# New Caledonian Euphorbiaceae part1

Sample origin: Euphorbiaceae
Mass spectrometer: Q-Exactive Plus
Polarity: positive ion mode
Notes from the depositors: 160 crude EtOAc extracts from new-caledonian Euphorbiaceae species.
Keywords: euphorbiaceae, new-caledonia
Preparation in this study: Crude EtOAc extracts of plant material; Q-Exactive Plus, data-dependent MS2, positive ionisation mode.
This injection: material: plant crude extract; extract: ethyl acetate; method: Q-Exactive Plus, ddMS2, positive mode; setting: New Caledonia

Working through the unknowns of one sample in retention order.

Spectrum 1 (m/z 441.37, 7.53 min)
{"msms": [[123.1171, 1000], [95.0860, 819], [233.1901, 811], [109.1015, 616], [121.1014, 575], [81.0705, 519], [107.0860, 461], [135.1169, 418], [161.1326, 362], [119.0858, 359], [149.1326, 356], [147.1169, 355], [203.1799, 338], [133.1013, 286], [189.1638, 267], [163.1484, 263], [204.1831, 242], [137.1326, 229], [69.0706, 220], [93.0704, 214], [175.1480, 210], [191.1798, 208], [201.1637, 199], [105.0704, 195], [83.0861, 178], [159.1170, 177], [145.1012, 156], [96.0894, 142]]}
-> By mass alone: 163.1484 C12H19+, 161.1326 C12H17+, 159.1170 C12H15+, 149.1326 C11H17+, 137.1326 C10H17+, 123.1171 C9H15+, 119.0858 C9H11+, 109.1015 C8H13+, 107.0860 C8H11+, 105.0704 C8H9+, 95.0860 C7H11+, 93.0704 C7H9+, 83.0861 C6H11+, 81.0705 C6H9+, 69.0706 C5H9+.

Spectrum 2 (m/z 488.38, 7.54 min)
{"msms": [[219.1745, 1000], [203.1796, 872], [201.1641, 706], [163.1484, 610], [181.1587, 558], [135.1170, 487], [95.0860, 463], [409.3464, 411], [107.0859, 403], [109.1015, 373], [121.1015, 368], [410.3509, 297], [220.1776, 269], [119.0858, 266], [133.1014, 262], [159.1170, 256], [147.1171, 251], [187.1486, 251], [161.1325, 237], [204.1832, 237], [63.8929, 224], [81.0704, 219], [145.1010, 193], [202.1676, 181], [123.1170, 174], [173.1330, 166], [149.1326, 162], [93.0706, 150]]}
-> By mass alone: 173.1330 C13H17+, 163.1484 C12H19+, 161.1325 C12H17+, 159.1170 C12H15+, 149.1326 C11H17+, 123.1170 C9H15+, 119.0858 C9H11+, 109.1015 C8H13+, 107.0859 C8H11+, 95.0860 C7H11+, 93.0706 C7H9+, 81.0704 C6H9+.

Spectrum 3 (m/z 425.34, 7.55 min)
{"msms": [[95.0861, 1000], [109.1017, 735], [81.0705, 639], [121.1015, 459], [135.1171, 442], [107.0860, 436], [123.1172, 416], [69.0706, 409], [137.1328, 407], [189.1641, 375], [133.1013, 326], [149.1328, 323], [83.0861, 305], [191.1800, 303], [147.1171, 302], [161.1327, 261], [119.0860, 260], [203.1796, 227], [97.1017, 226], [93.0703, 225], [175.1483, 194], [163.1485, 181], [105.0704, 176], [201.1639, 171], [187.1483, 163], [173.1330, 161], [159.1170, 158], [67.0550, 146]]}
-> By mass alone: 173.1330 C13H17+, 163.1485 C12H19+, 161.1327 C12H17+, 159.1170 C12H15+, 149.1328 C11H17+, 137.1328 C10H17+, 123.1172 C9H15+, 119.0860 C9H11+, 109.1017 C8H13+, 107.0860 C8H11+, 105.0704 C8H9+, 97.1017 C7H13+, 95.0861 C7H11+, 93.0703 C7H9+, 83.0861 C6H11+, 81.0705 C6H9+, 69.0706 C5H9+.

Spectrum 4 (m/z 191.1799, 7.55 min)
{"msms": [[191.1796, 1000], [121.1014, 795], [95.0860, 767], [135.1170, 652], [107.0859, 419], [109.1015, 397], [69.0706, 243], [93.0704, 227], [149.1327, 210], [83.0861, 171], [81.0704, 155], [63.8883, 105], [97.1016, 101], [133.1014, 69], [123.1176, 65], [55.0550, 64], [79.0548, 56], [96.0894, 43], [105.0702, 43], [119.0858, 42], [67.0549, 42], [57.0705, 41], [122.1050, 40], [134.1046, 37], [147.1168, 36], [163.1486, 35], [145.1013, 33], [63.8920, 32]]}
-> By mass alone: 149.1327 C11H17+, 123.1176 C9H15+, 119.0858 C9H11+, 109.1015 C8H13+, 107.0859 C8H11+, 105.0702 C8H9+, 97.1016 C7H13+, 95.0860 C7H11+, 93.0704 C7H9+, 83.0861 C6H11+, 81.0704 C6H9+, 79.0548 C6H7+, 69.0706 C5H9+, 67.0549 C5H7+, 57.0705 C4H9+.

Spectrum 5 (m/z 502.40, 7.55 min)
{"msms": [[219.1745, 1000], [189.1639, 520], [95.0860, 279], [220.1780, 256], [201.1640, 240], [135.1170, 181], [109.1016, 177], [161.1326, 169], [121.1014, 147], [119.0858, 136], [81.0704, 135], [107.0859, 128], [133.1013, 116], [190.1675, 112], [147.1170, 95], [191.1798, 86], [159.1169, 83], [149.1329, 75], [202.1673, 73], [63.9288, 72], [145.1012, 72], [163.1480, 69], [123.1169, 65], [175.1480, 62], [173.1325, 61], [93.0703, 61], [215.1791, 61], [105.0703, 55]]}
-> By mass alone: 173.1325 C13H17+, 163.1480 C12H19+, 161.1326 C12H17+, 159.1169 C12H15+, 149.1329 C11H17+, 123.1169 C9H15+, 119.0858 C9H11+, 109.1016 C8H13+, 107.0859 C8H11+, 105.0703 C8H9+, 95.0860 C7H11+, 93.0703 C7H9+, 81.0704 C6H9+.

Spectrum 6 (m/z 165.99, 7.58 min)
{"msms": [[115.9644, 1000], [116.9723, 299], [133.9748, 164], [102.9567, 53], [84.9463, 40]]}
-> Reads as inorganic or metal-containing ion. Estimated probability 0.80.

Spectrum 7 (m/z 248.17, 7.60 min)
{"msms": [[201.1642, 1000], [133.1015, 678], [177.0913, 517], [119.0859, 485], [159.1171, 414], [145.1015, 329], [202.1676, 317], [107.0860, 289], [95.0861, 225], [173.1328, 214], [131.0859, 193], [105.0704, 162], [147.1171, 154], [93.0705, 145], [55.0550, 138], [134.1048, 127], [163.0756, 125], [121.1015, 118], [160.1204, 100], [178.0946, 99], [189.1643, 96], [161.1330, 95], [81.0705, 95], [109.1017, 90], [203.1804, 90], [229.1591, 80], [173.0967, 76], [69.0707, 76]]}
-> No annotation.

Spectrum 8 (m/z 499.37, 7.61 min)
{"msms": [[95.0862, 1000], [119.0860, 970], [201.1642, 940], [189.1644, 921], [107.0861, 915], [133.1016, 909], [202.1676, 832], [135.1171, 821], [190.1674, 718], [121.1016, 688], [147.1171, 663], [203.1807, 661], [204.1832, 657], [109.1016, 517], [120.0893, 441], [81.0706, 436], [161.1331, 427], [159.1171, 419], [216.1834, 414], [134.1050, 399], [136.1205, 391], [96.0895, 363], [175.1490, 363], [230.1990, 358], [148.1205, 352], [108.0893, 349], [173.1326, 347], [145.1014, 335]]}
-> By mass alone: 173.1326 C13H17+, 161.1331 C12H17+, 159.1171 C12H15+, 119.0860 C9H11+, 109.1016 C8H13+, 107.0861 C8H11+, 95.0862 C7H11+, 81.0706 C6H9+.

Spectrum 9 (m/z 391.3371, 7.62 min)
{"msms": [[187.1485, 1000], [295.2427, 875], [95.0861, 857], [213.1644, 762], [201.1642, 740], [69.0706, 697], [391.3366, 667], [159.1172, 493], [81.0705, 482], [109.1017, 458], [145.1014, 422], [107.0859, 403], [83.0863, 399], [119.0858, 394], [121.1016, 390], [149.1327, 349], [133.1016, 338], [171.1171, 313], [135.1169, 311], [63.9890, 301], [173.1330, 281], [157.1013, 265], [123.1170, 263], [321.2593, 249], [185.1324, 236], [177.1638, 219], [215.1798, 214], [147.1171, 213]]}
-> By mass alone: 173.1330 C13H17+, 171.1171 C13H15+, 159.1172 C12H15+, 157.1013 C12H13+, 149.1327 C11H17+, 123.1170 C9H15+, 119.0858 C9H11+, 109.1017 C8H13+, 107.0859 C8H11+, 95.0861 C7H11+, 83.0863 C6H11+, 81.0705 C6H9+.

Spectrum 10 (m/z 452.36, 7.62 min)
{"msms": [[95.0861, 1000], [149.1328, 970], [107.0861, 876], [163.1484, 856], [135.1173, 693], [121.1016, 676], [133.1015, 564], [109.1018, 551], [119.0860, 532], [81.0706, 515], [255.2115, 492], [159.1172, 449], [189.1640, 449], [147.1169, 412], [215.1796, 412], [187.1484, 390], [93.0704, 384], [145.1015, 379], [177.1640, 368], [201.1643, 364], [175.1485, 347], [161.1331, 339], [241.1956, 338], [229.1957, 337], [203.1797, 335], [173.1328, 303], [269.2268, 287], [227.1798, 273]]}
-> [M+H-H2O]+ of C31H48O3, probably methyl betulonate, C=C(C)C1CCC2(C(=O)OC)CCC3(C)C(CCC4C5(C)CCC(=O)C(C)(C)C5CCC43C)C12. Likely class: Prenol lipids. The selected precursor is its M+1 isotope peak. Estimated probability 0.78.

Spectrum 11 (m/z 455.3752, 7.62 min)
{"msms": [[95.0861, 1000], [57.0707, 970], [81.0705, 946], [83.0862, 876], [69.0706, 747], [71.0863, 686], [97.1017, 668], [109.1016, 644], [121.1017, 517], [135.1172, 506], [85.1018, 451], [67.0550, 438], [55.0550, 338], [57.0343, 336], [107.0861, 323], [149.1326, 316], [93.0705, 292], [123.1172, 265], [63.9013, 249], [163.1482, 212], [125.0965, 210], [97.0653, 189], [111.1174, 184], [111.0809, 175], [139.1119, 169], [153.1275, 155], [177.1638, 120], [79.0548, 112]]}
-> By mass alone: 163.1482 C12H19+, 153.1275 C10H17O+, 149.1326 C11H17+, 139.1119 C9H15O+, 125.0965 C8H13O+, 123.1172 C9H15+, 111.1174 C8H15+, 111.0809 C7H11O+, 109.1016 C8H13+, 107.0861 C8H11+, 97.1017 C7H13+, 97.0653 C6H9O+, 95.0861 C7H11+, 93.0705 C7H9+, 85.1018 C6H13+, 83.0862 C6H11+, 81.0705 C6H9+, 79.0548 C6H7+, 71.0863 C5H11+, 69.0706 C5H9+.

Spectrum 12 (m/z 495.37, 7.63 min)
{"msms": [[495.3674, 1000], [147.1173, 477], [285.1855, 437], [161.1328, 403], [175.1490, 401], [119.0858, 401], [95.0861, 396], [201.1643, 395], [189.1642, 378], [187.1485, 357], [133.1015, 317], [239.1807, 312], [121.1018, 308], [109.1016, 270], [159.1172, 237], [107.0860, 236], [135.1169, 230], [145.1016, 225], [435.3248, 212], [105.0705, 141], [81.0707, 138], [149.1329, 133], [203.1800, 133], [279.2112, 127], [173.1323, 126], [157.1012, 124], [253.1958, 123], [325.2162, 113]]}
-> By mass alone: 173.1323 C13H17+, 161.1328 C12H17+, 159.1172 C12H15+, 157.1012 C12H13+, 149.1329 C11H17+, 119.0858 C9H11+, 109.1016 C8H13+, 107.0860 C8H11+, 105.0705 C8H9+, 95.0861 C7H11+.

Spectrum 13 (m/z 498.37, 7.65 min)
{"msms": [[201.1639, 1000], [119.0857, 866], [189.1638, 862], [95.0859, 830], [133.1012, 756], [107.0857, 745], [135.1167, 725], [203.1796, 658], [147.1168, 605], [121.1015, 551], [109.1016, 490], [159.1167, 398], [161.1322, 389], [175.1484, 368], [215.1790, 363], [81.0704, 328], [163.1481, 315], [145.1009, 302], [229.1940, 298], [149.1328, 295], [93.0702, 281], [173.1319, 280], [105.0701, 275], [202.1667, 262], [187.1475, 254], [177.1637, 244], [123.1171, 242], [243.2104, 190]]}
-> By mass alone: 163.1481 C12H19+, 161.1322 C12H17+, 159.1167 C12H15+, 149.1328 C11H17+, 123.1171 C9H15+, 119.0857 C9H11+, 109.1016 C8H13+, 107.0857 C8H11+, 105.0701 C8H9+, 95.0859 C7H11+, 93.0702 C7H9+, 81.0704 C6H9+.

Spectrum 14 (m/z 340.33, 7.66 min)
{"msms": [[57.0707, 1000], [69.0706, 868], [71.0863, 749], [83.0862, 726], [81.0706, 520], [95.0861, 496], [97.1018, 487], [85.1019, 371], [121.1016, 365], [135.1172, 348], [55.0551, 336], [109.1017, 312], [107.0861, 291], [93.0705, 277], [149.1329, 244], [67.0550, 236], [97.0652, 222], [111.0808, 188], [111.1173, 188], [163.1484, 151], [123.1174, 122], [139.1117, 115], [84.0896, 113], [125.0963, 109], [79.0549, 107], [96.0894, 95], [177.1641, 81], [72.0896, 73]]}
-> By mass alone: 139.1117 C9H15O+, 125.0963 C8H13O+, 123.1174 C9H15+, 111.1173 C8H15+, 111.0808 C7H11O+, 109.1017 C8H13+, 107.0861 C8H11+, 97.1018 C7H13+, 97.0652 C6H9O+, 95.0861 C7H11+, 93.0705 C7H9+, 85.1019 C6H13+, 83.0862 C6H11+, 81.0706 C6H9+, 79.0549 C6H7+, 69.0706 C5H9+.

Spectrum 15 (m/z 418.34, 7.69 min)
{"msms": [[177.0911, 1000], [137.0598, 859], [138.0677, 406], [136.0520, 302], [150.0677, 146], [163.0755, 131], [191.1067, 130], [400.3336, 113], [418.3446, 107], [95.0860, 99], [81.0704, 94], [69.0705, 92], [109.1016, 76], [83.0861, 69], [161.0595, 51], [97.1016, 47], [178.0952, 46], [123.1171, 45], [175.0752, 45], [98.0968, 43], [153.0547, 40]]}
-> By mass alone: 109.1016 C8H13+, 95.0860 C7H11+, 83.0861 C6H11+, 81.0704 C6H9+, 69.0705 C5H9+.

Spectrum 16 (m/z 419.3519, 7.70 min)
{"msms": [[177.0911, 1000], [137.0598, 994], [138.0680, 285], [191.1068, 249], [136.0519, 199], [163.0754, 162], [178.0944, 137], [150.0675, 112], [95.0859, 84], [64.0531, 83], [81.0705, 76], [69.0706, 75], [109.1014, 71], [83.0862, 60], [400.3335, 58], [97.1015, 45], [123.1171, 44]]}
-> By mass alone: 109.1014 C8H13+, 95.0859 C7H11+, 83.0862 C6H11+, 81.0705 C6H9+, 69.0706 C5H9+.

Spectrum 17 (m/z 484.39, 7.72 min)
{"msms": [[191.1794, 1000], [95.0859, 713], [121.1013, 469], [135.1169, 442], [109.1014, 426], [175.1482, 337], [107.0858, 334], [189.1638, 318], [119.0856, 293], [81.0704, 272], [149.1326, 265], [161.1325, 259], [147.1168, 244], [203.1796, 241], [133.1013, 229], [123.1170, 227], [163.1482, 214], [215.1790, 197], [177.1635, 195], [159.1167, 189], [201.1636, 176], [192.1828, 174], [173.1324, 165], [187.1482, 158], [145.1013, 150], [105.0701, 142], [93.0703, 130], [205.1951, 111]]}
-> By mass alone: 173.1324 C13H17+, 163.1482 C12H19+, 161.1325 C12H17+, 159.1167 C12H15+, 149.1326 C11H17+, 123.1170 C9H15+, 119.0856 C9H11+, 109.1014 C8H13+, 107.0858 C8H11+, 105.0701 C8H9+, 95.0859 C7H11+, 93.0703 C7H9+, 81.0704 C6H9+.

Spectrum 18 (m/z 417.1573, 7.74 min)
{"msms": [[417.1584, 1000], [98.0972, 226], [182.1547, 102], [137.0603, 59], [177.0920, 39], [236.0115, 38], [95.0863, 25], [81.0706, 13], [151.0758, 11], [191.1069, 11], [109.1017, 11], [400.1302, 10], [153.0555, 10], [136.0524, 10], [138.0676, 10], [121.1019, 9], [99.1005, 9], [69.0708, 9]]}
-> By mass alone: 151.0758 C9H11O2+, 137.0603 C8H9O2+, 98.0972 C6H12N+, 95.0863 C7H11+, 81.0706 C6H9+.

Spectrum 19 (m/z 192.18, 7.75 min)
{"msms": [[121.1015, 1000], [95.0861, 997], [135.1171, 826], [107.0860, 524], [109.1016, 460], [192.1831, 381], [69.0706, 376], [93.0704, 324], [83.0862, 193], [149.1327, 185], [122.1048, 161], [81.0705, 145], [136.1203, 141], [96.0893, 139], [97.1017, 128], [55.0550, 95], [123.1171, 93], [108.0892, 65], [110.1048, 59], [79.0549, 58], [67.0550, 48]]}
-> No confident match or formula.
